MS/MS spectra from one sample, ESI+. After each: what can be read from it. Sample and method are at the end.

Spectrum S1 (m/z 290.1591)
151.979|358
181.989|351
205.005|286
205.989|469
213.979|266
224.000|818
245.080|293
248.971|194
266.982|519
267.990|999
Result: Tentative composition C13H24NO6+. This scan alone may not settle the call. Some main peaks are unassigned, so the spectrum may be mixed. RT = 1.3 min

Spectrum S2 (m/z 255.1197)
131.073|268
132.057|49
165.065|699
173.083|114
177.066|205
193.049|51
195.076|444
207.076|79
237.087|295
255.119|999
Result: Composition C11H20NaO5+; not identified further. This ion alone may not settle the call. Some main peaks are unassigned, so the spectrum may be mixed. RT = 1.3 min

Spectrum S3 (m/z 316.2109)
84.081|36 <C5H10N+>
85.065|54 <C5H9O+>
102.091|143 <C5H12NO+>
115.039|51 <C5H7O3+>
123.116|64 <C9H15+>
159.065|175 <C7H11O4+>
176.091|206 <C7H14NO4+>
216.122|773 <C10H18NO4+>
217.126|47
316.211|999 <C16H30NO5+ precursor>
Result: [M+H]+ of C16H29NO5; best candidate, uncertain: COC(=O)CCC(=O)OCCN1C(C)(C)CC(O)CC1(C)C. Estimated probability 0.66. RT = 1.2 min.
Ranked candidates for C16H29NO5 [M+H]+: COC(=O)CCC(=O)OCCN1C(C)(C)CC(O)CC1(C)C: 66%; C=C(CC(=O)OC)OOCCN1C(C)(C)CC(O)CC1(C)C: 6%; COC(=O)CCC(=O)OCCN1C(C)(C)CCC(O)C1(C)C: 3%; not listed: 25%

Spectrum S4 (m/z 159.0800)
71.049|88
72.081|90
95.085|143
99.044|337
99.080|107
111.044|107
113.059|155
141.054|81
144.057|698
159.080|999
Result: Likely formula C11H10O ([M+H]+, ion C11H11O+). RT = 1.1 min

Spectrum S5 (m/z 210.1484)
95.049|108 <C6H7O+>
113.059|999 <C6H9O2+ loss of C6H11N>
123.044|130 <C7H7O2+ loss of C5H13N>
151.039|121
165.054|113
168.065|88
170.081|107
191.069|91
193.098|139
210.148|535 <C12H20NO2+ precursor>
Result: Composition C12H20NO2+; not identified further. This scan alone may not settle the call. Estimated probability 0.96. RT = 1.3 min

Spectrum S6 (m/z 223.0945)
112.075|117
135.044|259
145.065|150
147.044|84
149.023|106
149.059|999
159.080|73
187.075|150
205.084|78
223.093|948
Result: Low-mass fragments fit 112.075 C6H10NO+. No confident formula. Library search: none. RT = 1.2 min

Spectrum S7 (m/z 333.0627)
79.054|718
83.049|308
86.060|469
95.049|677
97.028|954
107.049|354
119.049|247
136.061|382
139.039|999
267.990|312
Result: Low-mass fragments fit 139.039 C7H7O3+, 136.061 C5H6N5+, 107.049 C7H7O+, 97.028 C5H5O2+, 95.049 C6H7O+, 86.060 C4H8NO+, 83.049 C5H7O+, 79.054 C6H7+. Candidate ion formulas, none certain: C16H14ClN2O4+, score 0.09. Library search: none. RT = 1.2 min

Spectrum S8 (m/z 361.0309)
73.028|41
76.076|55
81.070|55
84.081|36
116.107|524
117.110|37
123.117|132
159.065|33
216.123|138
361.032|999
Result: Tentative composition C15H14KO8+. This ion alone may not settle the call. RT = 1.4 min

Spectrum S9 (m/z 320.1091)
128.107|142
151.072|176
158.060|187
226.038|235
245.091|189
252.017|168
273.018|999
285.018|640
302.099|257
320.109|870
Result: Tentative composition C14H19NNaO6+. This scan alone may not settle the call. RT = 1.2 min

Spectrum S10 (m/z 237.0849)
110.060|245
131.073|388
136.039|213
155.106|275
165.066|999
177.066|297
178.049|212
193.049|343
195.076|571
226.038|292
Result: Low-mass fragments fit 110.060 C6H8NO+. No confident formula. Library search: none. RT = 1.3 min

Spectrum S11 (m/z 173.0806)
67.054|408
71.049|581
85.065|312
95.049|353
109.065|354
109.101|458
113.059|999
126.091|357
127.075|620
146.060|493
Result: Neutral losses: CH2O2 to 127.075, C2H4O2 to 113.059, CH2O2 + H2O to 109.065. Low-mass fragments fit 127.075 C7H11O2+, 113.059 C6H9O2+, 109.065 C7H9O+, 95.049 C6H7O+, 85.065 C5H9O+, 71.049 C4H7O+, 67.054 C5H7+. No confident formula. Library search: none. RT = 1.3 min

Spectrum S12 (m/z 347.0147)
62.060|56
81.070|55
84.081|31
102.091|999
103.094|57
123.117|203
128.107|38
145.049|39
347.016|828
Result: Low-mass fragments fit 123.117 C9H15+, 102.091 C5H12NO+, 81.070 C6H9+, 62.060 C2H8NO+. Candidate ion formulas, none certain: C13H17BrClN2O2+, score 0.10. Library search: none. RT = 1.1 min

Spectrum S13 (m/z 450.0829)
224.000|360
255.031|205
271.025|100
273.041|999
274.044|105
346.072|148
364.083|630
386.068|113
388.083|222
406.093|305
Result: Neutral losses: CO2 to 406.093, CH2O2 + H2O to 386.068, C3H2O3 to 364.083. No confident formula. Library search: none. RT = 1.3 min

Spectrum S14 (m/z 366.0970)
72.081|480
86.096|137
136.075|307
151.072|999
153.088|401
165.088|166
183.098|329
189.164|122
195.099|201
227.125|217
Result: Low-mass fragments fit 136.075 C8H10NO+, 86.096 C5H12N+, 72.081 C4H10N+. Candidate ion formulas, none certain: C15H21NNaO6S+, score 0.11. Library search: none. RT = 1.2 min

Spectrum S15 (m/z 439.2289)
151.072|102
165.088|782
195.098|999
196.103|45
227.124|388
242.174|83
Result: No confident formula. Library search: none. RT = 1.2 min

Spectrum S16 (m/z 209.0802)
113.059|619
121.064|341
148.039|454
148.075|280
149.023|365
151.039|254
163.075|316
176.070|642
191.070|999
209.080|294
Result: Neutral losses: H2O to 191.070, CH2O2 to 163.075. Low-mass fragments fit 121.064 C8H9O+, 113.059 C6H9O2+. No confident formula. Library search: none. RT = 1.3 min

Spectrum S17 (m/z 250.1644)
81.070|100 <C6H9+>
86.060|999
116.107|185
120.081|105
191.069|180
200.146|172
201.112|350 <C10H17O4+ loss of CH7NO>
204.065|161
205.085|124
215.073|100
Result: Composition C11H24NO5+; not identified further. This scan alone may not settle the call. Estimated probability 0.97. RT = 1.3 min

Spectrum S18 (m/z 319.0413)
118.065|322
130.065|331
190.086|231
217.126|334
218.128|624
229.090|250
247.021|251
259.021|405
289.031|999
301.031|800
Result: Likely metal adduct ion. Estimated probability 0.62. RT = 1.4 min

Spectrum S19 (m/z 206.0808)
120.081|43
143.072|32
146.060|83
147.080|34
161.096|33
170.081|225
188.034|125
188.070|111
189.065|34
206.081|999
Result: Composition C11H12NO3+; not identified further. RT = 1.2 min

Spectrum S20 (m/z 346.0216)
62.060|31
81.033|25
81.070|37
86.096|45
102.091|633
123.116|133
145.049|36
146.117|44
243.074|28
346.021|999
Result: Low-mass fragments fit 145.049 C6H9O4+, 123.116 C9H15+, 102.091 C5H12NO+, 86.096 C5H12N+, 81.070 C6H9+. No confident formula. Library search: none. RT = 1.2 min

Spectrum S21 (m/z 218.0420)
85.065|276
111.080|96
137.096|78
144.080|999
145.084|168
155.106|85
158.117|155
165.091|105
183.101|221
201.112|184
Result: Likely formula C9H9NO4 ([M+Na]+, ion C9H9NNaO4+). Some main peaks are unassigned, so the spectrum may be mixed. RT = 1.4 min

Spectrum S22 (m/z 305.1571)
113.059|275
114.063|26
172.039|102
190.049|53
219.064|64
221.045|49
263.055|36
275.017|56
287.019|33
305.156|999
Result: Low-mass fragments fit 113.059 C6H9O2+. No confident formula. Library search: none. RT = 1.4 min

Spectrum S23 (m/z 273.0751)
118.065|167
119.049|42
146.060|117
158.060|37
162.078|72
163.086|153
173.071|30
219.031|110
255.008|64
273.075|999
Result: Likely calcium adduct ion: CaC9H17N2O5+. Estimated probability 0.50. RT = 1.2 min

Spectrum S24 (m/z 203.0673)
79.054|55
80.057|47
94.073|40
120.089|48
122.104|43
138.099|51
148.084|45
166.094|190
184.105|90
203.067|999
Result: Tentative composition C10H12NaO3+. RT = 1.2 min

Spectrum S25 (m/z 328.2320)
89.059|729 <C4H9O2+>
121.101|349 <C9H13+>
133.086|563 <C6H13O3+>
165.091|768 <C10H13O2+>
183.101|681
201.112|573
229.091|548
257.069|340
273.042|524
283.175|999 <C12H27O7+ loss of C2H7N>
Result: [M+NH4]+ of C14H30O7; best candidate, uncertain: CCOCCOCCOCCOCCOCCOCCO. This scan alone may not settle the call. Estimated probability 0.57. RT = 1.4 min.
Ranked candidates for C14H30O7 [M+NH4]+: CCOCCOCCOCCOCCOCCOCCO: 57%; not listed: 43%

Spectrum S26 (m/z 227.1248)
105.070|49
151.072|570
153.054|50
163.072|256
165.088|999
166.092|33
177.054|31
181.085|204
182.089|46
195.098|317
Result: Neutral losses: CH4O to 195.098. Low-mass fragments fit 153.054 C8H9O3+. Candidate ion formulas, none certain: C10H20NaO4+, score 0.09. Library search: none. RT = 1.2 min

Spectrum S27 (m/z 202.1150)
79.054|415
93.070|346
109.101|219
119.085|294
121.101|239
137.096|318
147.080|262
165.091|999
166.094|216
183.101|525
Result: Likely formula C10H16O4 ([M+H]+, ion C10H17O4+). The selected precursor is its M+1 isotope peak. Estimated probability 0.86. RT = 1.3 min

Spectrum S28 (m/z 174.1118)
67.054|301 <C5H7+>
71.049|457 <C4H7O+>
86.096|330 <C5H12N+ loss of C3H4O3>
109.065|211 <C7H9O+ loss of CH7NO2>
109.101|235
113.059|584 <C6H9O2+ loss of C2H7NO>
127.075|252 <C7H11O2+ loss of CH5NO>
132.047|313
146.060|999
174.112|324 <C8H16NO3+ precursor>
Result: Composition C8H16NO3+; not identified further. Estimated probability 0.99. RT = 1.1 min

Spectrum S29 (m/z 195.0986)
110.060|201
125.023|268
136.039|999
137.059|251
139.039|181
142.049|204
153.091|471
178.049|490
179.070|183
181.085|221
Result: Tentative composition C9H16NaO3+. This scan alone may not settle the call. Some main peaks are unassigned, so the spectrum may be mixed. RT = 1.2 min

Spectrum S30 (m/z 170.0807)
69.070|368 <C5H9+>
79.054|350 <C6H7+ loss of C2H5NO3>
81.033|433 <C5H5O+ loss of C3H7NO2>
97.065|579 <C6H9O+ loss of C2H3NO2>
109.028|839 <C6H5O2+ loss of C2H7NO>
111.044|740 <C6H7O2+ loss of C2H5NO>
123.044|449 <C7H7O2+ loss of CH5NO>
125.059|503 <C7H9O2+ loss of CH3NO>
152.034|999
170.081|709 <C8H12NO3+ precursor>
Result: Composition C8H12NO3+; not identified further. Estimated probability 1.00. RT = 1.2 min

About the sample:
Acquired on: Q Exactive
This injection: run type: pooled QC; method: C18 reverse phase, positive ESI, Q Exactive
Study: Chemical and Genetic Fungal Diversity
Keywords: LCMS, ALTERNARIA
Accession: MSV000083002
